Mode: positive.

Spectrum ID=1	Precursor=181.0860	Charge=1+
56.9652/2;
84.9597/11;
91.0541/3 = C7H7+;
96.0961/2;
102.9701/2;
116.9717/8;
135.0433/2 = C8H7O2+;
136.0518/6 = C8H8O2+•;
137.0597/5 = C8H9O2+;
138.0676/3 = C8H10O2+•;
139.0760/2 = C8H11O2+;
140.0683/3;
143.8240/2;
148.0521/20 = C9H8O2+•;
151.0755/4 = C9H11O2+;
163.0652/3;
166.0625/24 = C9H10O3+•;
181.0858/100 = C10H13O3+ precursor
END
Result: Tentative composition C10H13O3+. RT = 8.9 min.
Chance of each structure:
  3,4,5-Trimethoxybenzyl alcohol, COc1cc(CO)cc(OC)c1OC as [M+H-H2O]+, p=0.15
  2',6'-Dimethoxyacetophenone, COc1cccc(OC)c1C(C)=O as [M+H]+, p=0.10
  not listed, p=0.75

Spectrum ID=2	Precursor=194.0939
58.0656/31 = C3H8N+;
107.0492/7 = C7H7O+;
135.0440/100 = C8H7O2+;
147.0442/4;
151.0755/3;
165.0546/3;
179.0703/7;
194.0945/6 = C9H12N3O2+ precursor
END
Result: Tentative composition C9H12N3O2+. RT = 8.9 min

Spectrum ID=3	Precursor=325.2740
67.0546/4;
69.0702/7 = C5H9+;
81.0701/10 = C6H9+;
83.0856/4 = C6H11+;
93.0698/3;
95.0855/12 = C7H11+;
97.0649/3;
97.1013/3;
107.0854/4;
109.1012/7 = C8H13+;
121.1012/6 = C9H13+;
123.0441/100 = C7H7O2+;
123.1168/3;
135.1169/5 = C10H15+;
147.0441/5;
149.1326/3;
191.1065/10;
269.0810/5;
289.2529/4 = C20H33O+;
307.2628/9 = C20H35O2+
END
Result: Tentative composition C20H37O3+. RT = 9.1 min

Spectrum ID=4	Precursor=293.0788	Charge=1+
71.9152/5;
124.1189/4;
224.0082/100;
225.0155/36 = C11H6NaO4+;
232.9275/7;
293.0782/7 = C16H14NaO4+ precursor
END
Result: Tentatively Imperatorin, CC(C)=CCOc1c2occc2cc2ccc(=O)oc12 (C16H14O4, [M+Na]+). RT = 9.3 min.
Chance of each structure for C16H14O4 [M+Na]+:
  Imperatorin, CC(C)=CCOc1c2occc2cc2ccc(=O)oc12, p=0.68
  9-[(3-methylbut-3-en-1-yl)oxy]-2H-furo[3,2-g]chromen-2-one, C=C(C)CCOc1c2occc2cc2ccc(=O)oc12, p=0.07
  9-(2-methylbut-3-en-2-yloxy)furo[3,2-g]chromen-7-one, C=CC(C)(C)Oc1c2occc2cc2ccc(=O)oc12, p=0.03
  not listed, p=0.22

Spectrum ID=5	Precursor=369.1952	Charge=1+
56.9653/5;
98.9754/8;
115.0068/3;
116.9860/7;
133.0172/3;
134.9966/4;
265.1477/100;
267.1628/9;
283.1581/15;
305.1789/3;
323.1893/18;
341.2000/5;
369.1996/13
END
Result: Probably not a sample metabolite as such: calcium adduct ion, CaC18H33O5+. RT = 9.4 min

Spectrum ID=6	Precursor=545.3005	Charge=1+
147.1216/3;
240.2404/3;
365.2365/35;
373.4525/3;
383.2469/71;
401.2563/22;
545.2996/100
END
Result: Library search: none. No confident formula. Losses from the precursor: C6H10O5 to 383.2469, C6H12O6 to 365.2365. RT = 9.5 min

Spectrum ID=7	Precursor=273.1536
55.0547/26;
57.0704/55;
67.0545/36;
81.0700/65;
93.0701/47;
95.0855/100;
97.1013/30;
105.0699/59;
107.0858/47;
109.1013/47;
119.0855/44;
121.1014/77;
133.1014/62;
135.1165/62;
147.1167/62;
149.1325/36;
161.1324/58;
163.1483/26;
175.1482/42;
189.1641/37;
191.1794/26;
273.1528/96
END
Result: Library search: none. No confident formula. By mass alone: 163.1483 C12H19+, 149.1325 C11H17+, 135.1165 C10H15+, 121.1014 C9H13+, 109.1013 C8H13+, 107.0858 C8H11+, 97.1013 C7H13+, 95.0855 C7H11+, 93.0701 C7H9+, 81.0700 C6H9+, 67.0545 C5H7+, 57.0704 C4H9+, 55.0547 C4H7+. RT = 9.5 min

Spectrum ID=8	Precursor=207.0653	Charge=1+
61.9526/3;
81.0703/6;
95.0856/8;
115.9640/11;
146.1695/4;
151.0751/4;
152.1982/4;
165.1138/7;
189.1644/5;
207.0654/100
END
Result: Tentative composition C11H11O4+. Possibly formed in the source. RT = 9.5 min

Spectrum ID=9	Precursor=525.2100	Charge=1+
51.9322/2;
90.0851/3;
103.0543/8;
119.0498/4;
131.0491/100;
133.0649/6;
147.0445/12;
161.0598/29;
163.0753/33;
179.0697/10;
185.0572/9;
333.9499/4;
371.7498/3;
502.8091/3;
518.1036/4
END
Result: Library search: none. Tentative formulas, best first: C22H38O12P+ (score 0.49, explains 74%); C27H34NaO9+ (score 0.42, explains 74%). By mass alone: 103.0543 C8H7+. RT = 9.5 min

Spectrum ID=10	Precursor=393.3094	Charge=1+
81.0702/2;
95.0855/1;
109.1010/1;
126.0526/52 = C4H9NNaO2+;
268.2637/24 = C17H34NO+;
290.2455/42 = C17H33NNaO+;
335.3033/55 = C19H40N2NaO+;
357.3183/1;
375.3257/4;
393.3089/100 = C21H42N2NaO3+ precursor
END
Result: [M+Na]+ of C21H42N2O3; probably Myristamidopropyl betaine, CCCCCCCCCCCCCC(=O)NCCC[N+](C)(C)CC(=O)[O-] or a near isomer. RT = 9.7 min.
Chance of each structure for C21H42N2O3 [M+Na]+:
  Myristamidopropyl betaine, CCCCCCCCCCCCCC(=O)NCCC[N+](C)(C)CC(=O)[O-], p=0.74
  not listed, p=0.26

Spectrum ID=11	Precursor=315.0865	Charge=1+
62.9822/31;
135.0806/9 = C9H11O+;
153.0183/16 = C7H5O4+;
157.0634/4;
161.0597/8 = C10H9O2+;
163.0749/6 = C10H11O2+;
165.0185/5 = C8H5O4+;
179.0341/5 = C9H7O4+;
183.0287/11 = C8H7O5+;
201.9787/4;
213.0546/13 = C13H9O3+;
226.0616/10 = C14H10O3+•;
229.0863/5 = C14H13O3+;
237.0544/14 = C15H9O3+;
250.9637/10;
254.0575/5;
265.0488/15 = C16H9O4+;
269.0806/14 = C16H13O4+;
273.9781/4;
282.0525/43 = C16H10O5+•;
297.0757/100 = C17H13O5+;
315.0866/6 = C17H15O6+ precursor
END
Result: Ion C17H15O6+, likely [M+H]+ of C17H14O6; structure open. RT = 9.8 min

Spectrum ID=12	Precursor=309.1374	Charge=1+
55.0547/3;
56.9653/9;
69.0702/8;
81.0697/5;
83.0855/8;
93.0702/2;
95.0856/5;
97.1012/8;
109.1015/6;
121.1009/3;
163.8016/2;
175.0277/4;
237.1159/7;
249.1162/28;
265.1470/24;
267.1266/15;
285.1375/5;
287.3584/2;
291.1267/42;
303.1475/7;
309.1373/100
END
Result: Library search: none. Tentative formulas, best first: C13H25O6S+ (score 0.59, explains 81%). Top candidate: [M+H]+ of C13H24O6S. Under C13H25O6S+: assigned ions: 291.1267 C13H23O5S+, 267.1266 C11H23O5S+, 265.1470 C12H25O4S+, 249.1162 C11H21O4S+, 237.1159 C10H21O4S+, 121.1009 C9H13+, 109.1015 C8H13+, 97.1012 C7H13+, 95.0856 C7H11+, 93.0702 C7H9+, 83.0855 C6H11+, 81.0697 C6H9+, 69.0702 C5H9+, 55.0547 C4H7+. Losses from the precursor: H2O to 291.1267, C2H2O to 267.1266, CO2 to 265.1470, C2H4O2 to 249.1162. RT = 9.8 min

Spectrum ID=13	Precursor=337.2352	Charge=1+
81.0701/9 = C6H9+;
95.0855/16 = C7H11+;
109.1015/6 = C8H13+;
153.0526/9 = C6H10NaO3+;
208.0015/6;
262.8861/6;
268.9064/5;
316.6880/14;
337.2346/100 = C18H34NaO4+ precursor
END
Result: Tentative composition C18H34NaO4+. RT = 9.8 min

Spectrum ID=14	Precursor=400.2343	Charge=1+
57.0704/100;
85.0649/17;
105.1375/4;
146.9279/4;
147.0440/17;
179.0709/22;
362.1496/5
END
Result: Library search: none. No confident formula. By mass alone: 85.0649 C5H9O+, 57.0704 C4H9+. RT = 10.1 min

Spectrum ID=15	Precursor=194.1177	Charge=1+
58.0656/20 = C3H8N+;
107.0490/4 = C7H7O+;
135.0441/65 = C8H7O2+;
194.1176/100 = C11H16NO2+ precursor
END
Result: Tentatively (4-carboxyphenyl)methyl-trimethylazanium, C[N+](C)(C)Cc1ccc(C(=O)O)cc1 (C11H16NO2, [M]+). RT = 10.2 min.
Chance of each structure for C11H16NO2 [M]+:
  (4-carboxyphenyl)methyl-trimethylazanium, C[N+](C)(C)Cc1ccc(C(=O)O)cc1, p=0.58
  (3-carboxyphenyl)methyl-trimethylazanium, C[N+](C)(C)Cc1cccc(C(=O)O)c1, p=0.06
  not listed, p=0.36

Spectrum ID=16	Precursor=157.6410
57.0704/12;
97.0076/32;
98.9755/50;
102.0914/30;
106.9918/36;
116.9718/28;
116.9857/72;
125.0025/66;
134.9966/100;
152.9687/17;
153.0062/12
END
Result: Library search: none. No confident formula. RT = 10.2 min

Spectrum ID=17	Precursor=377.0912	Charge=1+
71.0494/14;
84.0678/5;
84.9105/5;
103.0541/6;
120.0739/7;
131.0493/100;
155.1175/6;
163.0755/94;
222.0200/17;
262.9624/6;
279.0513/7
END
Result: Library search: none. Tentative formulas, best first: C16H17N4O5S+ (score 0.17, explains 84%). By mass alone: 155.1175 C8H15N2O+, 103.0541 C8H7+, 71.0494 C4H7O+. RT = 10.2 min

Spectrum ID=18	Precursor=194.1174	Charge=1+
58.0656/19 = C3H8N+;
107.0491/3 = C7H7O+;
135.0440/67 = C8H7O2+;
138.0672/2;
163.0753/2;
194.1175/100 = C11H16NO2+ precursor
END
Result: Tentatively (4-carboxyphenyl)methyl-trimethylazanium, C[N+](C)(C)Cc1ccc(C(=O)O)cc1 (C11H16NO2, [M]+). RT = 10.6 min.
Chance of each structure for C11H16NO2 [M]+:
  (4-carboxyphenyl)methyl-trimethylazanium, C[N+](C)(C)Cc1ccc(C(=O)O)cc1, p=0.58
  (3-carboxyphenyl)methyl-trimethylazanium, C[N+](C)(C)Cc1cccc(C(=O)O)c1, p=0.06
  not listed, p=0.36

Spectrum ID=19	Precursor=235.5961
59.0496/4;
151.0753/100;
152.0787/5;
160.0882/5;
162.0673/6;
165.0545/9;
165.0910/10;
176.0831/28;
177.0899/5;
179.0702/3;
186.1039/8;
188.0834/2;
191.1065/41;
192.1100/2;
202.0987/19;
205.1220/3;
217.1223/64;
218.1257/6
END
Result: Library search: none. No confident formula. RT = 10.6 min

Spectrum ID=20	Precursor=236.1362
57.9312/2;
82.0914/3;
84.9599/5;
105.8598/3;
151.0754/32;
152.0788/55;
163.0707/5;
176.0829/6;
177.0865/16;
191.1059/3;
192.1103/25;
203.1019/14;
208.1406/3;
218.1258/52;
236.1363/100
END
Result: Composition C14H19O3+; not identified further. The selected precursor is its M+1 isotope peak. RT = 10.6 min

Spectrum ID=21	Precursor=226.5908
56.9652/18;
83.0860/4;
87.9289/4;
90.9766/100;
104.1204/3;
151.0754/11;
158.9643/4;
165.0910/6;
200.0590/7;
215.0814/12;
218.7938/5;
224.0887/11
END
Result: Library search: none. No confident formula. RT = 10.6 min

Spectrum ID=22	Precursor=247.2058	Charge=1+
67.0546/17 = C5H7+;
79.0545/21 = C6H7+;
81.0701/24 = C6H9+;
91.0543/20 = C7H7+;
93.0699/38 = C7H9+;
95.0856/27 = C7H11+;
105.0701/13 = C8H9+;
107.0855/32 = C8H11+;
109.1013/13 = C8H13+;
119.0858/11 = C9H11+;
121.1012/60 = C9H13+;
124.0869/100;
131.0855/10 = C10H11+;
133.1013/20 = C10H13+;
135.1168/37 = C10H15+;
145.1013/10 = C11H13+;
147.1168/33 = C11H15+;
159.1173/12 = C12H15+;
161.1325/9 = C12H17+;
173.1323/11 = C13H17+;
229.1952/26 = C17H25+;
247.2059/66 = C17H27O+ precursor
END
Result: Composition C17H27O+; not identified further. RT = 10.7 min

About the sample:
Acquired on: Q Exactive
Preparation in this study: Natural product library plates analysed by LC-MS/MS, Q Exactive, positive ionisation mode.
Method: Q Exactive, positive mode
Material: natural product library plate
Data set: NIH NPAC ACONN Natural Products - Q-Exactive - Positive
